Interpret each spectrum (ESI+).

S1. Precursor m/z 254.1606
+ [0-5%]: 194.128 [C10H16N3O+ loss of CH4N2O]; 197.121; 237.137. ++ [5-30%]: 98.061 [C5H8NO+]; 125.072; 137.048; 167.118 [C9H15N2O+ loss of C2H5N3O]; 196.116; 254.159 [C11H20N5O2+ (precursor)]. +++ [30-100%]: 195.113 [C10H15N2O2+ loss of CH5N3].
Call: [M+H]+ of C11H19N5O2; a weak lead is Verpacamide A, NC(N)=NCCCC1NC(=O)C2CCCN2C1=O or something close to it. Class: Carboxylic acids and derivatives. (p = 0.58). RT 0.5 min.
Structure candidates for C11H19N5O2 [M+H]+, most likely first: Verpacamide A, NC(N)=NCCCC1NC(=O)C2CCCN2C1=O: 58%; other: 42%

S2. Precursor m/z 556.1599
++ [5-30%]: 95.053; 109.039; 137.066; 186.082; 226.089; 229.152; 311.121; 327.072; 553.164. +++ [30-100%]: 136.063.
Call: Ion formula probably C26H31KNO10+. This ion alone may not settle the call. Some main peaks are unassigned, so the spectrum may be mixed. RT 0.9 min.

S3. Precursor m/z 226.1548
+ [0-5%]: 112.052. ++ [5-30%]: 112.077 [C6H10NO+]; 126.076; 153.067; 181.134 [C10H17N2O+ loss of CH3NO]; 210.131; 226.154 [C11H20N3O2+ (precursor)]. +++ [30-100%]: 125.073; 154.075; 209.129 [C11H17N2O2+ loss of NH3].
Call: Likely formula C11H19N3O2 ([M+H]+, ion C11H20N3O2+). A better scan would help confirm this. (p = 0.79). RT 0.4 min.

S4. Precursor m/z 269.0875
++ [5-30%]: 110.036 [C4H4N3O+]; 135.031 [C5H3N4O+ (piece *n1cnc2c(=O)nc[nH]c21)]; 138.048; 153.039 [C5H5N4O2+]. +++ [30-100%]: 137.047; 152.058.
Call: [M+H]+ of C10H12N4O5, probably Inosine, O=c1nc[nH]c2c1ncn2C1OC(CO)C(O)C1O. (p = 0.80). RT 0.4 min.
Structure candidates for C10H12N4O5 [M+H]+, most likely first: Inosine, O=c1nc[nH]c2c1ncn2C1OC(CO)C(O)C1O: 80%; Allopurinol riboside, OCC1OC(n2ncc3c(O)ncnc32)C(O)C1O: 4%; other: 16%

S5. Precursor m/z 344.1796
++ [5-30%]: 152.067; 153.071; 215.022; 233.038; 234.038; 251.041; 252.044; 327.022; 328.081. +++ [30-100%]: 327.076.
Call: Ion formula probably C15H26N3O6+. A better scan would help confirm this. Some main peaks are unassigned, so the spectrum may be mixed. RT 1.9 min.

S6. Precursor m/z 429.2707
++ [5-30%]: 131.107 [C7H15O2+]; 171.113 [C8H15N2O2+]; 173.129 [C8H17N2O2+]; 183.115; 202.091; 225.112; 229.119 [C10H17N2O4+]; 230.156. +++ [30-100%]: 201.125; 229.155 [C11H21N2O3+].
Call: Likely formula C20H36N4O6 ([M+H]+, ion C20H37N4O6+). A better scan would help confirm this. (p = 0.88). RT 2.8 min.

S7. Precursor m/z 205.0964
++ [5-30%]: 117.061; 119.070; 142.067; 170.062; 188.071 [C11H10NO2+ loss of NH3]. +++ [30-100%]: 118.067; 132.080 [C9H10N+ loss of C2H3NO2]; 143.073; 144.081 [C10H10N+ loss of CH3NO2]; 146.061 [C9H8NO+ loss of C2H5NO].
Call: The ion is C11H13N2O2+. A better scan would help confirm this. (p = 0.90). RT 0.8 min.
Structure candidates for C11H12N2O2 [M+H]+, most likely first: Tryptophan, NC(Cc1c[nH]c2ccccc12)C(=O)O: 19%; other: 81%

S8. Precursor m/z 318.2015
+ [0-5%]: 143.113; 159.121; 316.188. ++ [5-30%]: 105.062; 116.073; 128.109; 156.107; 174.135; 199.102. +++ [30-100%]: 173.131 [C13H17+].
Call: Likely formula C14H27N3O5 ([M+H]+, ion C14H28N3O5+). Class: Carboxylic acids and derivatives. (p = 0.84). RT 2.3 min.
Structure candidates for C14H27N3O5 [M+H]+, most likely first: Ser-Leu-Val, CC(C)CC(NC(=O)C(N)CO)C(=O)NC(C(=O)O)C(C)C: 23%; Ser-Ile-Val, CCC(C)C(NC(=O)C(N)CO)C(=O)NC(C(=O)O)C(C)C: 4%; other: 73%

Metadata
Source given for the study: animalia
MS platform: maXis
Preparation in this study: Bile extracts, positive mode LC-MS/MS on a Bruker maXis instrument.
Material: bile
Method: positive mode LC-MS/MS, maXis
Title: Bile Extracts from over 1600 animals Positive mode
Keywords: Bile Acids, Animals, Bile Salts
